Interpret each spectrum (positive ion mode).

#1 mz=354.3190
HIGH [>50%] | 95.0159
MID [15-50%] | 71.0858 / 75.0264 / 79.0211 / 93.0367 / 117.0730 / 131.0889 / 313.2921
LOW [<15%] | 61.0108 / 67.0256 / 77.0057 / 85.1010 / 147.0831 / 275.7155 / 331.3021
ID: By mass alone: 85.1010 C6H13+, 71.0858 C5H11+. Elutes at 418 s.

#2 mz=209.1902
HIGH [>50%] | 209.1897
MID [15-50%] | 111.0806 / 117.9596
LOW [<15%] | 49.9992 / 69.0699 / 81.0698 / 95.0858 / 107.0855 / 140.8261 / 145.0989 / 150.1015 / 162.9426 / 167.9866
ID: Best ion formula, uncertain: C14H25O+. Elutes at 409 s.

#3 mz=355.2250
HIGH [>50%] | 57.0704 [C4H9+] / 199.0731 [C6H16O5P+]
MID [15-50%] | 55.0548 [C4H7+] / 95.0161 / 98.9841 [H4O4P+] / 101.0962 [C6H13O+] / 143.0106 [C2H8O5P+]
LOW [<15%] | 69.0703 [C5H9+] / 79.0213 / 83.0857 [C6H11+] / 91.9135 / 93.0368 / 123.9262 / 124.9999 [C2H6O4P+] / 131.0889 / 238.8223 / 255.1345 [C10H24O5P+]
ID: Ion C16H36O6P+, likely [M+H]+ of C16H35O6P; structure open. Elutes at 385 s.
Possible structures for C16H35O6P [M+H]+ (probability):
CCCCOCCOP(=O)(OCCCC)OCCOCCCC (in silico) 0.21
other 0.79

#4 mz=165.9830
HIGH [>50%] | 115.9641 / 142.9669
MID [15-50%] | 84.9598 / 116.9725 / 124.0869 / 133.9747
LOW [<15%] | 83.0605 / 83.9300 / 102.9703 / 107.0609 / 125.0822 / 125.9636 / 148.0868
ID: Likely inorganic or metal-containing ion. Elutes at 408 s.

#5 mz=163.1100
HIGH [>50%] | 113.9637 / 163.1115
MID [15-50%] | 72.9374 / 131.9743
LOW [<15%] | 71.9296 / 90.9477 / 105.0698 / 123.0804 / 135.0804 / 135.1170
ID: By mass alone: 135.1170 C10H15+, 135.0804 C9H11O+, 123.0804 C8H11O+. Elutes at 419 s.

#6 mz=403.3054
HIGH [>50%] | 57.0704 [C4H9+] / 69.0339 [C4H5O+] / 71.0859 [C5H11+] / 83.0493 [C5H7O+] / 85.1013 [C6H13+] / 95.0858 [C7H11+] / 111.0441 [C6H7O2+] / 129.0546 [C6H9O3+]
MID [15-50%] | 57.0338 [C3H5O+] / 67.0546 [C5H7+] / 81.0337 [C5H5O+] / 81.0700 [C6H9+] / 83.0858 [C6H11+] / 85.0285 [C4H5O2+] / 99.0442 [C5H7O2+] / 109.1012 [C8H13+]
LOW [<15%] | 55.0548 [C4H7+] / 61.0288 [C2H5O2+] / 68.9195 / 69.0702 [C5H9+] / 87.0442 [C4H7O2+] / 91.0388 [C3H7O3+] / 97.1017 [C7H13+] / 123.1170 [C9H15+] / 125.9604 / 144.0007 / 147.0645 [C6H11O4+] / 217.7447 / 239.2364 [C16H31O+] / 385.2939 [C22H41O5+ loss of H2O]
ID: Tentatively Span 40, CCCCCCCCCCCCCCCC(=O)OCC(O)C1OCC(O)C1O or a related isomer (C22H42O6, [M+H]+). Likely class: Fatty Acyls. Elutes at 434 s.
Possible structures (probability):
Span 40, CCCCCCCCCCCCCCCC(=O)OCC(O)C1OCC(O)C1O as [M+H]+ 0.66
CCCCCCCCCCCCCCCC(=O)OC(C(O)CO)C(O)C(O)CO as [M+H-H2O]+ 0.07
CCCCCCCCCCCCCCCC(=O)OC(CO)C(O)C(O)C(O)CO as [M+H-H2O]+ 0.06
2,3,4,5,6-pentahydroxyhexyl hexadecanoate, CCCCCCCCCCCCCCCC(=O)OCC(O)C(O)C(O)C(O)CO as [M+H-H2O]+ 0.05
CCCCCCCCCCCCCCCC(=O)OC(CO)C1OCC(O)C1O as [M+H]+ 0.04
other 0.12

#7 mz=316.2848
HIGH [>50%] | 88.0757 [C4H10NO+] / 106.0863 [C4H12NO2+]
MID [15-50%] | 255.2315 [C16H31O2+ loss of C2H7NO]
LOW [<15%] | 70.0655 [C4H8N+] / 254.3177 / 258.9273 / 316.2846 [precursor]
ID: [M+H]+ of C18H37NO3; probably N,N-bis(2-hydroxyethyl)tetradecanamide, CCCCCCCCCCCCCC(=O)N(CCO)CCO or a near isomer. Likely class: Fatty Acyls. Elutes at 380 s.
Possible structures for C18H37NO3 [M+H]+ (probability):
N,N-bis(2-hydroxyethyl)tetradecanamide, CCCCCCCCCCCCCC(=O)N(CCO)CCO 0.73
other 0.27

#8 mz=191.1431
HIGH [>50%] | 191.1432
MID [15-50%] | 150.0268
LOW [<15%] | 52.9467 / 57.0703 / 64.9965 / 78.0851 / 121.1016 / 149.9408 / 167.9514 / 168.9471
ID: Best ion formula, uncertain: C13H19O+. Elutes at 409 s.

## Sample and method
Mass spectrometer: Q Exactive
Run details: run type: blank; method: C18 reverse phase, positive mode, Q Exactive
Study: ONR Primary - plasma
